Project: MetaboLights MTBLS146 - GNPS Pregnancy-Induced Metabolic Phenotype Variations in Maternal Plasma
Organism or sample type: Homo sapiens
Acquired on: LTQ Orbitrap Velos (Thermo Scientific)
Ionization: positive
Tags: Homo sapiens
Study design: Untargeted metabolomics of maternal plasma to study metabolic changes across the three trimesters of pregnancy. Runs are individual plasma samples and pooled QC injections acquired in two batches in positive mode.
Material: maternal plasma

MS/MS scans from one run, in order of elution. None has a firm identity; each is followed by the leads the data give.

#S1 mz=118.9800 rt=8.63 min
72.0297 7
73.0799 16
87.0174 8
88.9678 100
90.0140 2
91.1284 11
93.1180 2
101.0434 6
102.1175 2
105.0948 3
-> Reads as inorganic or metal-containing ion. This scan alone may not settle the call.

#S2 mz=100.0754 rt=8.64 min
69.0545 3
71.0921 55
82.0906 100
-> Best ion formula, uncertain: C5H10NO+. This scan alone may not settle the call. Some main peaks are unassigned, so the spectrum may be mixed.

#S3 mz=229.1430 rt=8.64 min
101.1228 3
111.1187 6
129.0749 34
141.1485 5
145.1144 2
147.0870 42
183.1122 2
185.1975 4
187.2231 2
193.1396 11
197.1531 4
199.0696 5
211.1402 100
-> The ion is C12H21O4+. This scan alone may not settle the call. Some main peaks are unassigned, so the spectrum may be mixed.

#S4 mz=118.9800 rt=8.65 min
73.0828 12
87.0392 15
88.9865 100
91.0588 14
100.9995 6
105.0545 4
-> Reads as inorganic or metal-containing ion. This scan alone may not settle the call.

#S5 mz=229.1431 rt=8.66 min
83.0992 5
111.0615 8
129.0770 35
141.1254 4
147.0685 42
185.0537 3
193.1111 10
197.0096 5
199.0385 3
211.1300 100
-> Best ion formula, uncertain: C12H21O4+. This scan alone may not settle the call.

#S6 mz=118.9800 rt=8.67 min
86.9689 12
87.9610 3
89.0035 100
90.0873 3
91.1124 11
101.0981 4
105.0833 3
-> Reads as inorganic or metal-containing ion. This scan alone may not settle the call.

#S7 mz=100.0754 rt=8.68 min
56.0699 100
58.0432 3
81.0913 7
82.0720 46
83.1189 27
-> Best ion formula, uncertain: C5H10NO+. This scan alone may not settle the call. Some main peaks are unassigned, so the spectrum may be mixed.

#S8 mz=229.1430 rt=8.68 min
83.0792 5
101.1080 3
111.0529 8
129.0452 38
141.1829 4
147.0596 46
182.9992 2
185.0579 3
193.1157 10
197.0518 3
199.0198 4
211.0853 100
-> The ion is C12H21O4+. This scan alone may not settle the call. Some main peaks are unassigned, so the spectrum may be mixed.
